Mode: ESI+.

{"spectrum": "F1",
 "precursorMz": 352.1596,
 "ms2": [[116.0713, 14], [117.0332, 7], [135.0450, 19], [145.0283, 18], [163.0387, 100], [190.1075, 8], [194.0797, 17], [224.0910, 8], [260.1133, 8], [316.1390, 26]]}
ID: Precursor loses 2 H2O to 316.1390. tR 1.0 min.

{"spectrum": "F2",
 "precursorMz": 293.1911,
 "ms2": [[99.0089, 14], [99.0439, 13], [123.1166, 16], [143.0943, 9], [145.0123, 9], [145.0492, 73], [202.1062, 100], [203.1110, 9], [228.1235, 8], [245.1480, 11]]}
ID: By mass alone: 123.1166 C9H15+. tR 3.0 min.

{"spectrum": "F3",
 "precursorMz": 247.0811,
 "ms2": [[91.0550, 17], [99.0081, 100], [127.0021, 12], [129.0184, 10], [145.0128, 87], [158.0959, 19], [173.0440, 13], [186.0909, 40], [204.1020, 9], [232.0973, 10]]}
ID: By mass alone: 145.0128 C5H5O5+, 129.0184 C5H5O4+, 127.0021 C5H3O4+. tR 2.8 min.

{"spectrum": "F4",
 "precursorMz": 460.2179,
 "ms2": [[123.1171, 31, "C9H15+"], [145.0499, 21, "C6H9O4+"], [202.1069, 100, "C9H16NO4+"], [203.0547, 15, "C8H11O6+"], [203.1110, 9], [220.0814, 5, "C8H14NO6+"], [228.1224, 6, "C11H18NO4+"], [260.1128, 78, "C11H18NO6+"], [261.1165, 9], [460.2171, 36, "C21H34NO10+ (precursor)"]]}
ID: Tentative composition C21H34NO10+. Confidence 0.58. tR 3.1 min.
Ranked candidates for C21H33NO10 [M+H]+: CC1(C)CC(OC(=O)CCC(=O)O)CC(C)(C)N1CCOC(=O)CCC(=O)OCC(=O)O (in silico) 11%; something else 89%

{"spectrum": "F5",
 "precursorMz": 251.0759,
 "ms2": [[99.0084, 100, "C4H3O3+"], [100.0124, 5], [101.0236, 5, "C4H5O3+"], [117.0181, 11, "C4H5O4+"], [127.0026, 10, "C5H3O4+"], [129.0181, 17, "C5H5O4+"], [145.0127, 52, "C5H5O5+"], [145.0493, 13, "C6H9O4+"], [155.0340, 7, "C7H7O4+"], [173.0447, 9, "C7H9O5+"]]}
ID: Likely formula C9H14O8 ([M+H]+, ion C9H15O8+). Confidence 0.86. tR 1.2 min.

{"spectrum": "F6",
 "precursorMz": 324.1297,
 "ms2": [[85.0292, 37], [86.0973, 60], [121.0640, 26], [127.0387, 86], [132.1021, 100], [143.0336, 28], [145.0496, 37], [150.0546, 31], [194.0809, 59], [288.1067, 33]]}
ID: By mass alone: 150.0546 C8H8NO2+, 145.0496 C6H9O4+, 143.0336 C6H7O4+, 132.1021 C6H14NO2+, 127.0387 C6H7O3+. tR 0.4 min.

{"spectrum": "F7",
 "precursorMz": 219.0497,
 "ms2": [[83.0143, 13], [99.0081, 100, "C4H3O3+"], [101.0220, 5], [111.0074, 5, "C5H3O3+"], [117.0176, 7, "C4H5O4+"], [118.0853, 8], [129.0189, 37, "C5H5O4+"], [145.0129, 25, "C5H5O5+"], [145.0521, 5], [155.0350, 7]]}
ID: Likely formula C8H10O7 ([M+H]+, ion C8H11O7+). Confidence 0.86. tR 1.2 min.

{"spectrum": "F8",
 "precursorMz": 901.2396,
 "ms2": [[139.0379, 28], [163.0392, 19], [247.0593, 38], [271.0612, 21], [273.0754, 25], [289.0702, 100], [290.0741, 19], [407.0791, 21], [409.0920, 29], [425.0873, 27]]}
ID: No confident match or formula. tR 1.3 min.

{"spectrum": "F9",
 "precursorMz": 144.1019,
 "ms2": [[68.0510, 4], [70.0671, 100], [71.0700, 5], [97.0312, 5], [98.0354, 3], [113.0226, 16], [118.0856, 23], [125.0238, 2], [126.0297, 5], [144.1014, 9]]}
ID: Tentative composition C7H14NO2+. Some main peaks are unassigned, so the spectrum may be mixed. tR 0.4 min.

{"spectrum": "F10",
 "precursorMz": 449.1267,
 "ms2": [[153.0181, 7, "C7H5O4+"], [203.0523, 6, "C6H12NaO6+"], [277.0344, 8, "C13H9O7+"], [287.0730, 24, "C10H16NaO8+"], [361.0717, 6], [375.0914, 4, "C15H19O11+"], [403.0804, 4], [422.1041, 4], [431.1210, 5], [449.1253, 100, "C16H26NaO13+ (precursor)"]]}
ID: Tentative composition C16H26NaO13+. Confidence 0.66. tR 2.5 min.
Ranked candidates for C16H26O13 [M+Na]+: 2,3-Di-O-acyltrehalose, CC(=O)OC1C(OC2OC(CO)C(O)C(O)C2O)OC(CO)C(O)C1OC(C)=O 11%; C=CCOC(=O)OC1C(O)C(CO)OC(OC2(CO)OC(CO)C(O)C2O)C1O 3%; C=CCOC(=O)OCC1OC(CO)(OC2OC(CO)C(O)C(O)C2O)C(O)C1O 3%; something else 83%

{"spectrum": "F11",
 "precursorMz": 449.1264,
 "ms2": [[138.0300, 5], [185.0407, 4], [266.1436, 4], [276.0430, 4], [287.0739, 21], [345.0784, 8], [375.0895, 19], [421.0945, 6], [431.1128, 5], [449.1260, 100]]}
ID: Precursor loses C2H4 to 421.0945, C6H10O5 to 287.0739. By mass alone: 138.0300 C5H4N3O2+. tR 1.9 min.

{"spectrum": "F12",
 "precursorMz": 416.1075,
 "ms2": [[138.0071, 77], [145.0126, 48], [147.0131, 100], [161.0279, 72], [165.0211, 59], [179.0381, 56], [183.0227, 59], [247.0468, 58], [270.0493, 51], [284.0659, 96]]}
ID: Precursor loses C5H8O4 to 284.0659, C6H10O4 to 270.0493. tR 2.9 min.

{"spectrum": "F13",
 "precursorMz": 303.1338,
 "ms2": [[195.0919, 100, "C13H11N2+"], [196.0947, 15], [206.0867, 4], [207.0906, 13, "C14H11N2+"], [208.0956, 6], [225.1011, 6, "C14H13N2O+"], [267.1154, 4], [285.1243, 20], [286.1270, 4], [303.1340, 4, "C16H19N2O4+ (precursor)"]]}
ID: Tentatively Aspergillspin B, OCC(O)C(O)CC(O)c1nccc2c1[nH]c1ccccc12 (C16H18N2O4, [M+H]+). Likely class: Harmala alkaloids. Confidence 0.63. tR 2.4 min.
Ranked candidates for C16H18N2O4 [M+H]+: Aspergillspin B, OCC(O)C(O)CC(O)c1nccc2c1[nH]c1ccccc12 63%; something else 37%

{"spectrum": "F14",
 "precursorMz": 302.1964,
 "ms2": [[99.0449, 8, "C5H7O2+"], [124.9568, 9], [142.9658, 9], [145.0497, 65, "C6H9O4+"], [146.0526, 8], [162.0758, 33, "C6H12NO4+"], [202.1069, 100, "C9H16NO4+"], [203.1102, 11], [207.0179, 7], [302.1965, 22, "C15H28NO5+ (precursor)"]]}
ID: Tentative composition C15H28NO5+. This scan alone may not settle the call. Confidence 0.82. tR 0.6 min.
Ranked candidates for C15H27NO5 [M+H]+: CC1(C)CC(O)CC(C)(C)N1CCOC(=O)CCOC=O 15%; CC1(C)CC(O)CC(C)(C)N1CCOC(=O)CCC(=O)O 8%; something else 77%

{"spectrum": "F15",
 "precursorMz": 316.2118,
 "ms2": [[81.0714, 10], [84.0824, 6], [102.0922, 100, "C5H12NO+"], [103.0949, 5], [115.0388, 13, "C5H7O3+"], [123.1170, 43, "C9H15+"], [124.1197, 5], [128.1068, 17, "C7H14NO+"], [184.1710, 4], [316.2109, 21, "C16H30NO5+ (precursor)"]]}
ID: Tentative composition C16H30NO5+. This spectrum alone may not be enough to confirm it. Confidence 0.82. tR 2.6 min.
Ranked candidates for C16H29NO5 [M+H]+: COC(=O)CCC(=O)OCCN1C(C)(C)CC(O)CC1(C)C 20%; C=C(CC(=O)OC)OOCCN1C(C)(C)CC(O)CC1(C)C 9%; COC(=O)CCC(=O)OCCN1C(C)(C)CCC(O)C1(C)C 3%; something else 68%

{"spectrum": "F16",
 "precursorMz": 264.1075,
 "ms2": [[83.0146, 5], [99.0083, 48, "C4H3O3+"], [128.9914, 4], [129.0175, 23, "C5H5O4+"], [145.0130, 100, "C5H5O5+"], [145.0454, 7], [146.0151, 5], [155.0349, 9], [157.0487, 8, "C7H9O4+"], [173.0439, 26, "C7H9O5+"]]}
ID: Tentative composition C10H18NO7+. Confidence 0.85. tR 3.5 min.

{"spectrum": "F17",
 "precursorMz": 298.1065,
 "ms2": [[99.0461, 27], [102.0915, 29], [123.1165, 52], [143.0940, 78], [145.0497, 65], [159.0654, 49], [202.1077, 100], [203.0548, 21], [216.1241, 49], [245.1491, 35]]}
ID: By mass alone: 159.0654 C7H11O4+, 145.0497 C6H9O4+, 123.1165 C9H15+, 102.0915 C5H12NO+. tR 3.4 min.

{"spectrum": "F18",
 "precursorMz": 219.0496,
 "ms2": [[68.9997, 5], [83.0135, 12, "C4H3O2+"], [99.0084, 100, "C4H3O3+"], [101.0223, 4], [111.0084, 11, "C5H3O3+"], [127.0012, 6], [129.0185, 30, "C5H5O4+"], [145.0117, 25], [145.0505, 6], [157.0480, 4]]}
ID: Tentative composition C8H11O7+. This spectrum alone may not be enough to confirm it. Confidence 0.67. tR 2.9 min.

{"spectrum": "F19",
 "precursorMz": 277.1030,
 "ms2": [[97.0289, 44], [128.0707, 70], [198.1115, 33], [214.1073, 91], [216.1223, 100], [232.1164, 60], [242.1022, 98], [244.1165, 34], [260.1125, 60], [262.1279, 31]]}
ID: The ion is C10H17N2O7+. Another ion of the same compound would help confirm this. tR 0.3 min.

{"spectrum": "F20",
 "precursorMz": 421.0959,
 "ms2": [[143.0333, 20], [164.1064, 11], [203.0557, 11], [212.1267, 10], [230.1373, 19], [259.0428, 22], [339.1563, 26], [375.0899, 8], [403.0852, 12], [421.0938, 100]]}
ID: Precursor loses H2O to 403.0852, CH2O2 to 375.0899, C6H10O5 to 259.0428. tR 0.4 min.

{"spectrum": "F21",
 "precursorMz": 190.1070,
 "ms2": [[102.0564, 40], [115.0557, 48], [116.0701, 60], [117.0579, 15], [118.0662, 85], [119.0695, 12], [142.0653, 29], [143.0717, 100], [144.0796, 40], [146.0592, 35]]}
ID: Tentative composition C8H16NO4+. tR 0.9 min.

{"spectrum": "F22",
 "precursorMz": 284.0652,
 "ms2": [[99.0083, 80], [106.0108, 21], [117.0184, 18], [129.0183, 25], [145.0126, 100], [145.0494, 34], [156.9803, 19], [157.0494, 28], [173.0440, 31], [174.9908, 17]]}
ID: By mass alone: 145.0494 C6H9O4+, 129.0183 C5H5O4+, 117.0184 C4H5O4+. tR 2.9 min.

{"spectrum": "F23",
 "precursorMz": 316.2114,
 "ms2": [[99.0447, 17, "C5H7O2+"], [102.0918, 7, "C5H12NO+"], [115.0392, 30, "C5H7O3+"], [144.0643, 7], [159.0646, 54, "C7H11O4+"], [169.0457, 10], [176.0915, 21, "C7H14NO4+"], [216.1224, 100, "C10H18NO4+"], [217.1239, 6], [316.2118, 25, "C16H30NO5+ (precursor)"]]}
ID: Tentatively COC(=O)CCC(=O)OCCN1C(C)(C)CC(O)CC1(C)C (C16H29NO5, [M+H]+). Confidence 0.64. tR 1.5 min.
Ranked candidates for C16H29NO5 [M+H]+: COC(=O)CCC(=O)OCCN1C(C)(C)CC(O)CC1(C)C 64%; C=C(CC(=O)OC)OOCCN1C(C)(C)CC(O)CC1(C)C 6%; COC(=O)CCC(=O)OCCN1C(C)(C)CCC(O)C1(C)C 3%; something else 27%

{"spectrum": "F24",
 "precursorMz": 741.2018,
 "ms2": [[123.0443, 28, "C7H7O2+"], [127.0387, 31, "C6H7O3+"], [139.0390, 49, "C7H7O3+"], [163.0385, 28, "C9H7O3+"], [247.0597, 22, "C13H11O5+"], [261.0762, 19, "C14H13O5+"], [271.0603, 32, "C15H11O5+"], [273.0763, 52, "C15H13O5+"], [289.0704, 100, "C15H13O6+"], [409.0919, 22, "C22H17O8+"]]}
ID: Likely formula C36H36O17 ([M+H]+, ion C36H37O17+). Likely class: Flavonoids. Confidence 0.96. tR 1.4 min.
Ranked candidates for C36H36O17 [M+H]+: 7-O-Glucopyranosylcatechin-(4alpha->8)-catechin, OCC1OC(Oc2cc(O)c3c(c2)OC(c2ccc(O)c(O)c2)C(O)C3c2c(O)cc(O)c3c2OC(c2ccc(O)c(O)c2)C(O)C3)C(O)C(O)C1O 6%; OCC1OC(OC2C(c3ccc(O)c(O)c3)Oc3cc(O)cc(O)c3C2c2c(O)cc(O)c3c2OC(c2ccc(O)c(O)c2)C(O)C3)C(O)C(O)C1O 5%; something else 89%

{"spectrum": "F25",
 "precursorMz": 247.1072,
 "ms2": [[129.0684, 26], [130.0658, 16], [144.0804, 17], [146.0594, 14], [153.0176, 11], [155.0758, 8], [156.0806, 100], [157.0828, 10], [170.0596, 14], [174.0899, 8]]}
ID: By mass alone: 156.0806 C11H10N+, 144.0804 C10H10N+. Candidate ion formulas, none certain: C13H15N2O3+, score 0.35. tR 1.5 min.

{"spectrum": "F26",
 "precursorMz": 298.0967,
 "ms2": [[136.0626, 100, "C5H6N5+"], [137.0608, 23], [146.0595, 5, "C9H8NO+"], [192.0636, 12, "C8H8N4O2+•"], [220.0612, 16], [234.0757, 6], [244.0582, 7]]}
ID: Tentative composition C11H16N5O3S+. Confidence 0.62. tR 1.1 min.
Ranked candidates for C11H15N5O3S [M+H]+: 5'-methylthioadenosine, CSCC1OC(n2cnc3c(N)ncnc32)C(O)C1O 19%; something else 81%

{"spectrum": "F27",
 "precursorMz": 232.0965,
 "ms2": [[91.0552, 88], [103.0541, 23, "C8H7+"], [120.0807, 24, "C8H10N+"], [130.0650, 28, "C9H8N+"], [144.0804, 25, "C10H10N+"], [158.0961, 78, "C11H12N+"], [168.0805, 23, "C12H10N+"], [186.0910, 100, "C12H12NO+"], [204.1015, 18, "C12H14NO2+"], [232.0961, 19, "C13H14NO3+ (precursor)"]]}
ID: Likely formula C13H13NO3 ([M+H]+, ion C13H14NO3+). Confidence 0.80. tR 2.7 min.
Ranked candidates for C13H13NO3 [M+H]+: O=C(O)C(Cc1ccccc1)N1CC=CC1=O (in silico) 9%; O=C(O)C1CCC(=O)N1C=Cc1ccccc1 (in silico) 4%; 1-benzyl-3-oxa-8-azabicyclo[3.2.1]octane-2,4-dione, O=C1OC(=O)C2(Cc3ccccc3)CCC1N2 4%; something else 83%

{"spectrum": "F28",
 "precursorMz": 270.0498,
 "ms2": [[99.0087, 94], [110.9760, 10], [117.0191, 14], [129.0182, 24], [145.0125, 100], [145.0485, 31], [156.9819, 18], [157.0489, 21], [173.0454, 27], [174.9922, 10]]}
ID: By mass alone: 129.0182 C5H5O4+. tR 1.2 min.

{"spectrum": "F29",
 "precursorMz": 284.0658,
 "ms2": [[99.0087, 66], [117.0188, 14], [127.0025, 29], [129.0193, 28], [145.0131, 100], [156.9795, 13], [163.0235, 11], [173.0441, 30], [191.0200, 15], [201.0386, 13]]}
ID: By mass alone: 173.0441 C7H9O5+, 145.0131 C5H5O5+, 127.0025 C5H3O4+. tR 1.6 min.

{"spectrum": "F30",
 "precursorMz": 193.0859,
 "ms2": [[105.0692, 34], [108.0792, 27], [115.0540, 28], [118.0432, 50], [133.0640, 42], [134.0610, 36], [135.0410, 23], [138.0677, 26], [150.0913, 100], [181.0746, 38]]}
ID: The ion is C11H13O3+. tR 2.6 min.

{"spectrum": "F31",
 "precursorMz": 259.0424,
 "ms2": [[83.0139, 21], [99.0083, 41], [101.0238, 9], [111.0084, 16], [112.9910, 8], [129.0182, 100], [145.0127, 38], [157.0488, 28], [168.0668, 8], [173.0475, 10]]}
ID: By mass alone: 145.0127 C5H5O5+, 129.0182 C5H5O4+. tR 0.6 min.

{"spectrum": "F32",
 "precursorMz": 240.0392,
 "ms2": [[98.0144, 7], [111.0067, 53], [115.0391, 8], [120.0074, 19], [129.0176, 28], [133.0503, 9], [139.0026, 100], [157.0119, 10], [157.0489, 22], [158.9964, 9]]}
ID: By mass alone: 133.0503 C6H5N4+. tR 0.9 min.

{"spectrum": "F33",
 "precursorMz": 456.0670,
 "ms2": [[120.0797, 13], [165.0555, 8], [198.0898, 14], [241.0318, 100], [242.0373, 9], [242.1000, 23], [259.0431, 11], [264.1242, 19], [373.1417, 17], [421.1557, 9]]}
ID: Unassigned. tR 0.6 min.

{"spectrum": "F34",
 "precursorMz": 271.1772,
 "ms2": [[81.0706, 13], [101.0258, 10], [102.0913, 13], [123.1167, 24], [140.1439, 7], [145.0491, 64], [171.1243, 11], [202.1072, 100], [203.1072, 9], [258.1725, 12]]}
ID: By mass alone: 171.1243 C7H15N4O+, 123.1167 C9H15+, 102.0913 C5H12NO+. tR 3.2 min.

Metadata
Source given for the study: food fermentation metagenome
Mass spectrometer: maXis
Study design: Beverage samples (teas, coffees, juices, sodas, milks, beers, wines, fermented drinks) were profiled by untargeted LC-MS/MS after ethanol extraction. The study catalogues food metabolomes for a food ontology; there is no treatment design.
Preparation in this study: Standard ethanol extraction; C18 reversed-phase UHPLC; Bruker maXis Impact QTOF, positive mode data-dependent MS/MS.
Beverage type: plant
Extract: ethanol
Method: C18 UHPLC, positive mode, maXis Impact
Material: JG organic herbal infusion; cherries, raspberries, hibiscus
Project: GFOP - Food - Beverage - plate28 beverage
Tags: food, beverage, GFOP
